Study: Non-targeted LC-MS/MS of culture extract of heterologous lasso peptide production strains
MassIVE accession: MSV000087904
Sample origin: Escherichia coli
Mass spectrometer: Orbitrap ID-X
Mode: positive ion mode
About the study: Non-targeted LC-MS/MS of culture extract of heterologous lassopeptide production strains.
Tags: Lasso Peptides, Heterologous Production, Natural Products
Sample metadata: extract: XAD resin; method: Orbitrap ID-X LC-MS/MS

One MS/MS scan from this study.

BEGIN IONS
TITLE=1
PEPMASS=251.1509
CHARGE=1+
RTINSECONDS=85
110.072 999 C5H8N3+
81.045 509 C4H5N2+
111.075 450
122.072 395 C6H8N3+
86.097 147 C5H12N+
112.079 119
124.088 114 C6H10N3+
225.137 97
180.142 93
87.100 91
70.066 82 C4H8N+
178.136 65
82.053 65
168.068 44
95.061 40
225.163 40
179.139 38
112.072 34
104.071 31
83.056 29
83.061 29
84.081 29
123.080 26
96.064 22
167.066 22
93.045 21
69.070 20
236.132 20
88.103 18
193.109 17
156.078 16
56.050 15
165.114 14
136.077 13
116.071 13
94.048 12
END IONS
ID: Best ion formula, uncertain: C12H19N4O2+.
